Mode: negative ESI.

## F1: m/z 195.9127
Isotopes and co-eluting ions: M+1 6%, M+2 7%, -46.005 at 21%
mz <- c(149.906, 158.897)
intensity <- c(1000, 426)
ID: Likely inorganic or metal-containing ion. This scan alone may not settle the call. tR 14.7 min. CE 15.

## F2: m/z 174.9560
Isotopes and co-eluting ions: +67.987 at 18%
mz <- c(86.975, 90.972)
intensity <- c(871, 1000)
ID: Likely inorganic or metal-containing ion. This scan alone may not settle the call. tR 14.3 min. CE 15.

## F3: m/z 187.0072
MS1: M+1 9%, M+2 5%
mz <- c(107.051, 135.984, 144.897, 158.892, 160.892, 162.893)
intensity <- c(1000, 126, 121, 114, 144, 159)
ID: C7H7O4S-; most likely C7H8O4S as [M-H]-. No structure assigned. tR 14.7 min. CE 15.
Peaks:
- 107.051 = C7H7O-
Ranked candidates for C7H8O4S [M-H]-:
- p-Cresol sulfate, Cc1ccc(OS(=O)(=O)O)cc1 29%
- o-cresol sulfate, Cc1ccccc1OS(=O)(=O)O 5%
- not listed 66%

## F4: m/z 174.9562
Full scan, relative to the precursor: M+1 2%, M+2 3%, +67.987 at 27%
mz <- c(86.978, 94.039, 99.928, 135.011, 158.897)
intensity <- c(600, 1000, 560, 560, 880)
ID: Likely inorganic or metal-containing ion. This scan alone may not settle the call. tR 14.6 min. CE 15.

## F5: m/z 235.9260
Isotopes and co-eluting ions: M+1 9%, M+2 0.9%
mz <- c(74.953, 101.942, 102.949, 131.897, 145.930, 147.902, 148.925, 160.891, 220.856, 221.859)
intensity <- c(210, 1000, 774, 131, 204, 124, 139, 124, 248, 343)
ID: Likely inorganic or metal-containing ion. This scan alone may not settle the call. tR 14.7 min. CE 15.

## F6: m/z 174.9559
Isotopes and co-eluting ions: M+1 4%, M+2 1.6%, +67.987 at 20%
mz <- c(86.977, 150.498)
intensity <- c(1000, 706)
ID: Likely inorganic or metal-containing ion. This scan alone may not settle the call. tR 14.4 min. CE 15.

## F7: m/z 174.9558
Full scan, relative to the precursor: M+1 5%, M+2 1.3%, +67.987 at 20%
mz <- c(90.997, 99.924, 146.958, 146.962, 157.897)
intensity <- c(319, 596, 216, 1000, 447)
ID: Likely inorganic or metal-containing ion. This scan alone may not settle the call. tR 14.0 min. CE 15.

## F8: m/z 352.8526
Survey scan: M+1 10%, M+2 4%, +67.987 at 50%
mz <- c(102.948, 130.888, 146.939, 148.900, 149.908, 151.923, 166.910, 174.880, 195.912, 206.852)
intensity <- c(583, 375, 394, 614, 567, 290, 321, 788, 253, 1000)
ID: Likely inorganic or metal-containing ion. This scan alone may not settle the call. tR 13.7 min. CE 15.

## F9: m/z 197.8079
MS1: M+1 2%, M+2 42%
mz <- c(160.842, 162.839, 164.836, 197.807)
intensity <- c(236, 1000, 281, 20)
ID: Likely inorganic or metal-containing ion. tR 13.6 min. CE 15.

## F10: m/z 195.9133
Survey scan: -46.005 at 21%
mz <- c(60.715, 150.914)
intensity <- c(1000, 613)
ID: Likely inorganic or metal-containing ion. This scan alone may not settle the call. tR 14.1 min. CE 15.

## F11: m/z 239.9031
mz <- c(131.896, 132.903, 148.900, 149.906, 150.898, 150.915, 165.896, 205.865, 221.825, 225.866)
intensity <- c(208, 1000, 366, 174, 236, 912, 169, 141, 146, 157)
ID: Likely inorganic or metal-containing ion. This scan alone may not settle the call. tR 13.7 min. CE 15.

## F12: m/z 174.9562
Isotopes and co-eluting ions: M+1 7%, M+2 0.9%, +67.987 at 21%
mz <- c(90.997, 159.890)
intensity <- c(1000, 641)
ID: Likely inorganic or metal-containing ion. This scan alone may not settle the call. tR 14.2 min. CE 15.

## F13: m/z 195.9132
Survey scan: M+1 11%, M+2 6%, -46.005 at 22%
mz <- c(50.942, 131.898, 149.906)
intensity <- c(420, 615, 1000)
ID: The ion is C5HCl3NO-. This scan alone may not settle the call. Much of the strong signal is not assigned to this ion. tR 13.7 min. CE 15.

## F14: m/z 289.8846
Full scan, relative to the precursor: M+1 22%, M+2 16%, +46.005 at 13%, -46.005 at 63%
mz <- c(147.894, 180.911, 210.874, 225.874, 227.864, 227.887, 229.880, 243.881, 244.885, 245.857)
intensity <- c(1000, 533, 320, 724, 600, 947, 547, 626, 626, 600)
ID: Likely inorganic or metal-containing ion. This scan alone may not settle the call. tR 14.7 min. CE 15.

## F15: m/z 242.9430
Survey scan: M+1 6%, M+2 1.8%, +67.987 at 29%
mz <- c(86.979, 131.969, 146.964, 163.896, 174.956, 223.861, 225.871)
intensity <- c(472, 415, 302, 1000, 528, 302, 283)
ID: Likely inorganic or metal-containing ion. This scan alone may not settle the call. tR 15.0 min. CE 15.

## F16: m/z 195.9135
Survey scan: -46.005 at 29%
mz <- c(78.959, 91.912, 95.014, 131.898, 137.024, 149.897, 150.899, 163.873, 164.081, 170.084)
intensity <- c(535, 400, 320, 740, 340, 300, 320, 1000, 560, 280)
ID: Tentative composition C5HCl3NO-. Much of the strong signal is not assigned to this ion. tR 14.2 min. CE 15.

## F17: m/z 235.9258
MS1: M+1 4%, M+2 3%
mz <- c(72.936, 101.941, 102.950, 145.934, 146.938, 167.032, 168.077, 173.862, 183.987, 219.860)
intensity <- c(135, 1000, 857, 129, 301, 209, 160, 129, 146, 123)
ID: Likely inorganic or metal-containing ion. This scan alone may not settle the call. tR 13.6 min. CE 15.

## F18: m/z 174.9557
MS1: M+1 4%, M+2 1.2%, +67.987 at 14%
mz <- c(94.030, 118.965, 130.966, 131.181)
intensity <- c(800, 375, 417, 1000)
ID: Likely inorganic or metal-containing ion. This scan alone may not settle the call. tR 13.9 min. CE 15.

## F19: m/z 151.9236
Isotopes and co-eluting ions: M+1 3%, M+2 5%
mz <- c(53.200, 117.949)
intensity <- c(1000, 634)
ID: Likely inorganic or metal-containing ion. This scan alone may not settle the call. tR 14.1 min. CE 15.

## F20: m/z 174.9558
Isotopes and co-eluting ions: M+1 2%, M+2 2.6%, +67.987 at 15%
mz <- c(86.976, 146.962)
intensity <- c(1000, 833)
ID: Likely inorganic or metal-containing ion. This scan alone may not settle the call. tR 13.8 min. CE 15.

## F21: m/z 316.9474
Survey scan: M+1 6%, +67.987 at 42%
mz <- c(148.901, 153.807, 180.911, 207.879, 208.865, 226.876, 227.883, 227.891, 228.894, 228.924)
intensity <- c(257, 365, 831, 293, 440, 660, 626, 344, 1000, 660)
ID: Likely inorganic or metal-containing ion. This scan alone may not settle the call. tR 14.4 min. CE 15.

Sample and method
Mass spectrometer: Waters SYNAPT G2-S
